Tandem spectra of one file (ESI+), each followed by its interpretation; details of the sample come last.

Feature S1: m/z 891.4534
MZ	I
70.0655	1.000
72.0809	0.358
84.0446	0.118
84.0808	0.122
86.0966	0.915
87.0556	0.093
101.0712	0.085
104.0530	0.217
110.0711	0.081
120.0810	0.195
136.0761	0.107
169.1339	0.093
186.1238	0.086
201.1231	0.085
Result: By mass alone: 169.1339 C9H17N2O+, 136.0761 C8H10NO+, 120.0810 C8H10N+, 86.0966 C5H12N+, 84.0808 C5H10N+, 84.0446 C4H6NO+, 72.0809 C4H10N+, 70.0655 C4H8N+. Often a marker: 120.0810 (phenylalanine immonium), 86.0966 (leucine or isoleucine immonium), 70.0655 (proline immonium); isomers are possible. Retention time: 3.1 min.

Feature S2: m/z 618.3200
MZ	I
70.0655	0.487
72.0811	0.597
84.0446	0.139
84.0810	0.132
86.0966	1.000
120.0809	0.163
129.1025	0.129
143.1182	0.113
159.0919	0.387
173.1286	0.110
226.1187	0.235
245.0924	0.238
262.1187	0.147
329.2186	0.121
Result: By mass alone: 159.0919 C10H11N2+, 129.1025 C6H13N2O+, 120.0809 C8H10N+, 86.0966 C5H12N+, 84.0810 C5H10N+, 84.0446 C4H6NO+, 72.0811 C4H10N+, 70.0655 C4H8N+. Often a marker: 159.0919 (tryptophan immonium), 120.0809 (phenylalanine immonium), 86.0966 (leucine or isoleucine immonium); isomers are possible. Retention time: 3.1 min.

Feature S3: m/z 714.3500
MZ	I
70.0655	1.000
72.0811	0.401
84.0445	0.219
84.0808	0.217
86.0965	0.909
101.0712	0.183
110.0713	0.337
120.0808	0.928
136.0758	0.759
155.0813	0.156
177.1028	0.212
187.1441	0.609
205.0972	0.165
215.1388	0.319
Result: By mass alone: 136.0758 C8H10NO+, 120.0808 C8H10N+, 110.0713 C5H8N3+, 86.0965 C5H12N+, 84.0808 C5H10N+, 84.0445 C4H6NO+, 72.0811 C4H10N+, 70.0655 C4H8N+. Often a marker: 136.0758 (tyrosine immonium), 120.0808 (phenylalanine immonium), 110.0713 (histidine immonium); isomers are possible. Retention time: 3.1 min.

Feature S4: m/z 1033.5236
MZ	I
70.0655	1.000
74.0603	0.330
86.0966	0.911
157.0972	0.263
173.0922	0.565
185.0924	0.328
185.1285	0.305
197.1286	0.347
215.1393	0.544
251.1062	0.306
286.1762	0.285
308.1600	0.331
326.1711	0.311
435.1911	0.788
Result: By mass alone: 173.0922 C7H13N2O3+, 157.0972 C7H13N2O2+, 86.0966 C5H12N+, 74.0603 C3H8NO+, 70.0655 C4H8N+. Often a marker: 86.0966 (leucine or isoleucine immonium), 70.0655 (proline immonium); isomers are possible. Retention time: 3.1 min.

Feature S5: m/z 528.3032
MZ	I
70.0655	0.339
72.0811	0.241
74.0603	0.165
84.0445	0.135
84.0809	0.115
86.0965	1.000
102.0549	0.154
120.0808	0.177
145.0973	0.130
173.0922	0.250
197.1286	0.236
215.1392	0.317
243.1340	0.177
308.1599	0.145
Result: Likely formula C24H41N5O8 ([M+H]+, ion C24H42N5O8+). Likely class: Polypeptides. A better scan would help confirm this. Confidence 0.86. Retention time: 3.1 min.

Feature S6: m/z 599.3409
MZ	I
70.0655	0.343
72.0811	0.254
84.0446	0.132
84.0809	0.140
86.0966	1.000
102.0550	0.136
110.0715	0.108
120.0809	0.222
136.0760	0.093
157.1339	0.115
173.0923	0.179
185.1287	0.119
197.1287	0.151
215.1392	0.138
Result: Fragments: 197.1287 C10H17N2O2+, 173.0923 C7H13N2O3+, 120.0809 C8H10N+, 86.0966 C5H12N+, 72.0811 C4H10N+, 70.0655 C4H8N+. Tentative composition C27H47N6O9+. Confidence 0.71. Retention time: 3.1 min.

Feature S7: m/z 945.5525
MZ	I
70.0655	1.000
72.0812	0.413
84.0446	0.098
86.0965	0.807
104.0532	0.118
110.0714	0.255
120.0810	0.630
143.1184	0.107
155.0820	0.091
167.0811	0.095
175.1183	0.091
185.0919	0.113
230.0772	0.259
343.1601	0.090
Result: Likely formula C44H72N12O11 ([M+H]+, ion C44H73N12O11+). Likely class: Polypeptides. A better scan would help confirm this. Confidence 0.73. Retention time: 3.1 min.

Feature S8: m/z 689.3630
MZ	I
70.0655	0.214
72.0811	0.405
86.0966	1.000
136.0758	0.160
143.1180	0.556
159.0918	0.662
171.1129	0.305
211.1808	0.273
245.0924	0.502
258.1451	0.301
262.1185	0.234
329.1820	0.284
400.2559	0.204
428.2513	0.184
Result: Fragment formulas: 159.0918 C10H11N2+, 143.1180 C7H15N2O+, 86.0966 C5H12N+. Tentative composition C32H49N8O9+. Confidence 0.59. Retention time: 3.1 min.

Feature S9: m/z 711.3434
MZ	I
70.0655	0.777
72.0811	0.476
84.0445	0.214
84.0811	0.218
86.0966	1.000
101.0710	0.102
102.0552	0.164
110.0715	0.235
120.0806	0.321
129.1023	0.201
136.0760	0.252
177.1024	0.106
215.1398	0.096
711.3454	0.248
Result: By mass alone: 136.0760 C8H10NO+, 120.0806 C8H10N+, 110.0715 C5H8N3+, 86.0966 C5H12N+, 84.0811 C5H10N+, 84.0445 C4H6NO+, 72.0811 C4H10N+, 70.0655 C4H8N+. Often a marker: 136.0760 (tyrosine immonium), 120.0806 (phenylalanine immonium), 110.0715 (histidine immonium); isomers are possible. Retention time: 3.2 min.

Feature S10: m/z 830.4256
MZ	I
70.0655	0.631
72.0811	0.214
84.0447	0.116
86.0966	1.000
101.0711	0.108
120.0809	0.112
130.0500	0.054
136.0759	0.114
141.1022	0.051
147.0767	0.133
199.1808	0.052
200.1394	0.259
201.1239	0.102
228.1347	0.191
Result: Peaks explained: 200.1394 C9H18N3O2+, 86.0966 C5H12N+, 70.0655 C4H8N+. Tentative composition C35H60N9O14+. Confidence 0.77. Retention time: 3.2 min.

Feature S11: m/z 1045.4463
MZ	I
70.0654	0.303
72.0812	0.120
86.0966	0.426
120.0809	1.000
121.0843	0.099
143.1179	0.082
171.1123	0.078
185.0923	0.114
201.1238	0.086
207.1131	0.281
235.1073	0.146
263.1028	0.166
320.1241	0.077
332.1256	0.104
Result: By mass alone: 143.1179 C7H15N2O+, 120.0809 C8H10N+, 86.0966 C5H12N+, 72.0812 C4H10N+, 70.0654 C4H8N+. Often a marker: 120.0809 (phenylalanine immonium), 86.0966 (leucine or isoleucine immonium), 70.0654 (proline immonium); isomers are possible. Retention time: 3.2 min.

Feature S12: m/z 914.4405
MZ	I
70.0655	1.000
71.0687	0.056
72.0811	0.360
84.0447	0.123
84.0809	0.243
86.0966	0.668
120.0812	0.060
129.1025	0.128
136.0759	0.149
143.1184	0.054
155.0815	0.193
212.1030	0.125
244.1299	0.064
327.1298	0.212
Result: Tentatively CC(C)C(N)C(=O)NC(C(=O)NC(Cc1ccc(O)cc1)C(=O)N1CCCC1C(=O)NC(Cc1c[nH]c2ccccc12)C(=O)NC(C(=O)NC(CCC(N)=O)C(=O)O)C(C)O)C(C)C or a related isomer (C44H61N9O11, [M+Na]+). This ion alone may not settle the call. Confidence 0.59. Retention time: 3.2 min.

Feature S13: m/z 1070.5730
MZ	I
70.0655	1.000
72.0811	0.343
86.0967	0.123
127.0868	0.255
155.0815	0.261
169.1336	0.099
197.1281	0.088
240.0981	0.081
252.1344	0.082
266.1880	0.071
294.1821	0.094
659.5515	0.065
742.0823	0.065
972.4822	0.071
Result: By mass alone: 169.1336 C9H17N2O+, 155.0815 C7H11N2O2+, 127.0868 C6H11N2O+, 86.0967 C5H12N+, 72.0811 C4H10N+, 70.0655 C4H8N+. Often a marker: 70.0655 (proline immonium); isomers are possible. Retention time: 3.2 min.

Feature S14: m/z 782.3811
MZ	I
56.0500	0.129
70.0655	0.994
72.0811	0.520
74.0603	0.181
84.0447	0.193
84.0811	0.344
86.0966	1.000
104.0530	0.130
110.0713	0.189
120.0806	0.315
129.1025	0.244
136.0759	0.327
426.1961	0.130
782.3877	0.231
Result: Tentative composition C35H53N9NaO10+. This ion alone may not settle the call. Confidence 0.66. Retention time: 3.2 min.

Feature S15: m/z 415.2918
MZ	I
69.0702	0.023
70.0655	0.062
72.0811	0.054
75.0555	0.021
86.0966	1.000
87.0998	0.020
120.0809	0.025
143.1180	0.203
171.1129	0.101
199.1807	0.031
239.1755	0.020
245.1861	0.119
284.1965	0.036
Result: Peaks explained: 245.1861 C12H25N2O3+, 171.1129 C8H15N2O2+, 143.1180 C7H15N2O+, 86.0966 C5H12N+. Tentatively CC(C)CC(NC(=O)C(CC(C)C)NC(=O)C(NC(=O)C(C)N)C(C)C)C(=O)O or a related isomer (C20H38N4O5, [M+H]+). Likely class: Polypeptides. Confidence 0.51. Retention time: 3.2 min.

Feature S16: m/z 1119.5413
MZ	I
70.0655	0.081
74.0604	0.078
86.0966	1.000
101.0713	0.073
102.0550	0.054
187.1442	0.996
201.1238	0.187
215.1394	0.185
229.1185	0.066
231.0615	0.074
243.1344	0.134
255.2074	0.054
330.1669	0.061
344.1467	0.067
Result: By mass alone: 102.0550 C4H8NO2+, 101.0713 C4H9N2O+, 86.0966 C5H12N+, 74.0604 C3H8NO+, 70.0655 C4H8N+. Often a marker: 86.0966 (leucine or isoleucine immonium); isomers are possible. Retention time: 3.2 min.

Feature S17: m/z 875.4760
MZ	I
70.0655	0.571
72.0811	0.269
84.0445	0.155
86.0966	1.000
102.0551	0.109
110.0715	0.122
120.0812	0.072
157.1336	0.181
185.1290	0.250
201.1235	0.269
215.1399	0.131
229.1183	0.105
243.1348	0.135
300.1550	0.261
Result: By mass alone: 157.1336 C8H17N2O+, 120.0812 C8H10N+, 110.0715 C5H8N3+, 102.0551 C4H8NO2+, 86.0966 C5H12N+, 84.0445 C4H6NO+, 72.0811 C4H10N+, 70.0655 C4H8N+. Often a marker: 86.0966 (leucine or isoleucine immonium), 84.0445 (glutamate or glutamine fragment), 70.0655 (proline immonium); isomers are possible. Retention time: 3.2 min.

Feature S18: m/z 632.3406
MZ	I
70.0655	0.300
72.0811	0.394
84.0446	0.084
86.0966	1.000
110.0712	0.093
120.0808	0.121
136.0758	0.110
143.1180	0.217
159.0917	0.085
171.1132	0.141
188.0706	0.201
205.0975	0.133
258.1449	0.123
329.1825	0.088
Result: Fragment formulas: 188.0706 C11H10NO2+, 171.1132 C8H15N2O2+, 143.1180 C7H15N2O+, 86.0966 C5H12N+, 72.0811 C4H10N+, 70.0655 C4H8N+. Tentative composition C30H46N7O8+. Confidence 0.59. Retention time: 3.3 min.

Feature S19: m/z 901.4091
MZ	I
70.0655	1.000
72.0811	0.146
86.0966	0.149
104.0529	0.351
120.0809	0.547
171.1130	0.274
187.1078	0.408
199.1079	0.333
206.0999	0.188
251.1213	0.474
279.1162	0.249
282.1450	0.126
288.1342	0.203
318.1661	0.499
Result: Main product ions: 318.1661 C13H24N3O6+, 120.0809 C8H10N+, 70.0655 C4H8N+. Tentative composition C42H61N8O12S+. Confidence 0.69. Retention time: 3.3 min.
Ranked candidates for C42H60N8O12S [M+H]+: 12% CSCCC(N)C(=O)NC(Cc1ccccc1)C(=O)NC(C)C(=O)NC(CO)C(=O)NC(Cc1ccccc1)C(=O)N1CCCC1C(=O)NC(C(=O)NC(C(=O)O)C(C)O)C(C)O (in silico); 88% something else

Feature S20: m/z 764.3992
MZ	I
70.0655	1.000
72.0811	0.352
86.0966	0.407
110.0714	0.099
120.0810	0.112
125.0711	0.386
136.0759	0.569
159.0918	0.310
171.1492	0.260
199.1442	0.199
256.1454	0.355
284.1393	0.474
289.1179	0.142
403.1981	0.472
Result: Fragments: 284.1393 C16H18N3O2+, 256.1454 C15H18N3O+, 136.0759 C8H10NO+, 125.0711 C6H9N2O+, 86.0966 C5H12N+, 70.0655 C4H8N+. [M+H]+ of C39H53N7O9; probably CC(C)C(N)C(=O)NC(C(=O)NC(Cc1ccc(O)cc1)C(=O)N1CCCC1C(=O)NC(Cc1c[nH]c2ccccc12)C(=O)NC(C(=O)O)C(C)O)C(C)C or a near isomer. Likely class: Polypeptides. Confidence 0.77. Retention time: 3.3 min.
Ranked candidates for C39H53N7O9 [M+H]+: 77% CC(C)C(N)C(=O)NC(C(=O)NC(Cc1ccc(O)cc1)C(=O)N1CCCC1C(=O)NC(Cc1c[nH]c2ccccc12)C(=O)NC(C(=O)O)C(C)O)C(C)C; 23% something else

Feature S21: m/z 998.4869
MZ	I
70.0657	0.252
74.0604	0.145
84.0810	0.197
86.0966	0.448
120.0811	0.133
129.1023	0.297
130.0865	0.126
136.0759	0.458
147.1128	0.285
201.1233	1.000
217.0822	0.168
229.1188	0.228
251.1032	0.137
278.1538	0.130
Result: Fragments: 201.1233 C9H17N2O3+, 136.0759 C8H10NO+, 86.0966 C5H12N+. Tentative composition C44H72N9O15S+. Likely class: Polypeptides. Confidence 0.85. Retention time: 3.3 min.

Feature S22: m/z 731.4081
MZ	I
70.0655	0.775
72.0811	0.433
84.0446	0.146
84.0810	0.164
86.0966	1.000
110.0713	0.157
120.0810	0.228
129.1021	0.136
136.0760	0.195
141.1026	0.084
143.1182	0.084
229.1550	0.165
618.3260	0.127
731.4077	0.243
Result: Tentatively CC(C)CC(N)C(=O)N1CCCC1C(=O)NC(Cc1ccccc1)C(=O)NC(CC(N)=O)C(=O)NC(CCC(N)=O)C(=O)NC(CC(C)C)C(=O)O or a related isomer (C35H54N8O9, [M+H]+). Likely class: Polypeptides. A better scan would help confirm this. Confidence 0.52. Retention time: 3.3 min.
Ranked candidates for C35H54N8O9 [M+H]+: 22% CC(C)CC(N)C(=O)N1CCCC1C(=O)NC(Cc1ccccc1)C(=O)NC(CC(N)=O)C(=O)NC(CCC(N)=O)C(=O)NC(CC(C)C)C(=O)O; 78% something else

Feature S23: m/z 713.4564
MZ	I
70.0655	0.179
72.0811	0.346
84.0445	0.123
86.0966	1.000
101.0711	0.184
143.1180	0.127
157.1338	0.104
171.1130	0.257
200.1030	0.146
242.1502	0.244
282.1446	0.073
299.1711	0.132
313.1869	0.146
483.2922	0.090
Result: Peaks explained: 242.1502 C11H20N3O3+, 171.1130 C8H15N2O2+, 86.0966 C5H12N+, 72.0811 C4H10N+. Tentative composition C33H61N8O9+. Confidence 0.53. Retention time: 3.3 min.

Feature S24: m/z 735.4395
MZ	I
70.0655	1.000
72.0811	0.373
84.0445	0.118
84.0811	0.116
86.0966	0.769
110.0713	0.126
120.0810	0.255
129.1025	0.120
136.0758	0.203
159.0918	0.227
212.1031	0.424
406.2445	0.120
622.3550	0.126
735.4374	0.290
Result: By mass alone: 159.0918 C10H11N2+, 136.0758 C8H10NO+, 129.1025 C6H13N2O+, 120.0810 C8H10N+, 110.0713 C5H8N3+, 86.0966 C5H12N+, 72.0811 C4H10N+, 70.0655 C4H8N+. Often a marker: 159.0918 (tryptophan immonium), 136.0758 (tyrosine immonium), 120.0810 (phenylalanine immonium); isomers are possible. Retention time: 3.3 min.

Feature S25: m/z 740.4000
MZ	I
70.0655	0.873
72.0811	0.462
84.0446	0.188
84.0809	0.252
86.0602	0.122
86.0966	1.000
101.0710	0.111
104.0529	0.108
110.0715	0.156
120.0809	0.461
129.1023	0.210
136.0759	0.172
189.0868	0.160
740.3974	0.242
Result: By mass alone: 136.0759 C8H10NO+, 129.1023 C6H13N2O+, 120.0809 C8H10N+, 86.0966 C5H12N+, 84.0809 C5H10N+, 84.0446 C4H6NO+, 72.0811 C4H10N+, 70.0655 C4H8N+. Often a marker: 136.0759 (tyrosine immonium), 120.0809 (phenylalanine immonium), 86.0966 (leucine or isoleucine immonium); isomers are possible. Retention time: 3.3 min.

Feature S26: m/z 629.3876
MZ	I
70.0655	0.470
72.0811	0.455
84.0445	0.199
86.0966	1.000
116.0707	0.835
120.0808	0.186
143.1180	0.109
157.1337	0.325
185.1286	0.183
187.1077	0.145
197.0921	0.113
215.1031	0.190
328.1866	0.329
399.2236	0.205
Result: Tentative composition C29H53N6O9+. A better scan would help confirm this. Confidence 0.68. Retention time: 3.3 min.

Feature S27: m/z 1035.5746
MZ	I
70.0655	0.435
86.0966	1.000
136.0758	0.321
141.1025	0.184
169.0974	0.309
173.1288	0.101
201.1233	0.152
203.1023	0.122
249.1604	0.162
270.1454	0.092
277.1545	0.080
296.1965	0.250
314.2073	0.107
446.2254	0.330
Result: Assigned ions: 169.0974 C8H13N2O2+, 136.0758 C8H10NO+, 86.0966 C5H12N+, 70.0655 C4H8N+. Tentative composition C48H79N10O15+. Confidence 0.75. Retention time: 3.3 min.

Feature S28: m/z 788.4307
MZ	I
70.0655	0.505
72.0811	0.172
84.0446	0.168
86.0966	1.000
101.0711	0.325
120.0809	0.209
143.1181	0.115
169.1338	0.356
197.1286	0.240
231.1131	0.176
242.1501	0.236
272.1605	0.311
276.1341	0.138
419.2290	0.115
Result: Likely formula C37H57N9O10 ([M+H]+, ion C37H58N9O10+). Likely class: Polypeptides. Confidence 0.80. Retention time: 3.3 min.

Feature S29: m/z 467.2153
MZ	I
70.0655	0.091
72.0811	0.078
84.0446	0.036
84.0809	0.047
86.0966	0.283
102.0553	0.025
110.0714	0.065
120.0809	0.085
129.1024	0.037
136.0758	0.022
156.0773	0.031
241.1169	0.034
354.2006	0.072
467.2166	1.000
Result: Tentatively JBIR-94, COc1cc(CCC(=O)NCCCCNC(=O)CCc2ccc(O)c(OC)c2)ccc1O (C24H32N2O6, [M+Na]+). Likely class: Phenols. This ion alone may not settle the call. Confidence 0.56. Retention time: 3.3 min.

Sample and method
Organism: Mus musculus
Acquired on: Q Exactive
Extract: methanol-water (1:1)
Method: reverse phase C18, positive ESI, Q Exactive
Project: ABX 3D Mouse Plates 1-16
